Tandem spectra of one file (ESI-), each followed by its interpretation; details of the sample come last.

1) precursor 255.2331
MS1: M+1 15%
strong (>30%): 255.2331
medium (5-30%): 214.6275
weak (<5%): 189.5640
The ion is C16H31O2-. A better scan would help confirm this. Elutes at 15.7 min. Energy setting: 77.

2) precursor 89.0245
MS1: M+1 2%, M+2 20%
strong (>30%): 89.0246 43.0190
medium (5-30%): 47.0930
The ion is C3H5O3-. A better scan would help confirm this. Elutes at 15.7 min. Energy setting: 77.
Annotated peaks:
  m/z 89.0246 C3H5O3- (precursor)
  m/z 43.0190 C2H3O- loss of CH2O2

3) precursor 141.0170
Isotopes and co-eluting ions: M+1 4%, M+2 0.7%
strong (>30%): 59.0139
Ion formula probably C4H6NaO4-. Another ion of the same compound would help confirm this. Elutes at 15.8 min. Energy setting: 77.
Annotated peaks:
  m/z 59.0139 C2H3O2- loss of C2H3NaO2

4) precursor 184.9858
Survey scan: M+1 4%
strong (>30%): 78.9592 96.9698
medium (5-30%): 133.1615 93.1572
Tentatively 3-phosphoglyceric acid, O=C(O)C(O)COP(=O)(O)O or a related isomer (C3H7O7P, [M-H]-). Elutes at 15.8 min. Energy setting: 77.
Annotated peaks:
  m/z 96.9698 H2O4P- loss of C3H4O3
  m/z 78.9592 O3P-
Structure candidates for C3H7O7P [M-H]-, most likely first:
  3-phosphoglyceric acid, O=C(O)C(O)COP(=O)(O)O, p=41%
  2-phosphoglyceric acid, O=C(O)C(CO)OP(=O)(O)O, p=26%
  (3-hydroperoxy-2-oxopropyl) dihydrogen phosphate, O=C(COO)COP(=O)(O)O, p=6%
  not listed, p=27%

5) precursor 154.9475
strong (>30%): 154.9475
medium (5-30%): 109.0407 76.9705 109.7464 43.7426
Ion formula probably C2H3O4S2-. A better scan would help confirm this. The spectrum may be mixed. Elutes at 15.8 min. Energy setting: 77.

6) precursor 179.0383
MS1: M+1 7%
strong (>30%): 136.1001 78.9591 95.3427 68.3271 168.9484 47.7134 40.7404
Likely inorganic or metal-containing ion. A better scan would help confirm this. Elutes at 15.8 min. Energy setting: 77.

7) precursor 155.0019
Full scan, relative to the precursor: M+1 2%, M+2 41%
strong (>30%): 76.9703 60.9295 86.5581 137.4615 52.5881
Ion formula probably C3H7O5S-. A better scan would help confirm this. Elutes at 15.8 min. Energy setting: 77.

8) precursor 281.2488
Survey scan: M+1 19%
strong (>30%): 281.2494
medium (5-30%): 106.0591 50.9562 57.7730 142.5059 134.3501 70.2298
Ion formula probably C18H33O2-. A better scan would help confirm this. Much of the strong signal is not assigned to this ion. Elutes at 15.8 min. Energy setting: 77.

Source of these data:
Mass spectrometer: Thermo Orbitrap Exploris 240
This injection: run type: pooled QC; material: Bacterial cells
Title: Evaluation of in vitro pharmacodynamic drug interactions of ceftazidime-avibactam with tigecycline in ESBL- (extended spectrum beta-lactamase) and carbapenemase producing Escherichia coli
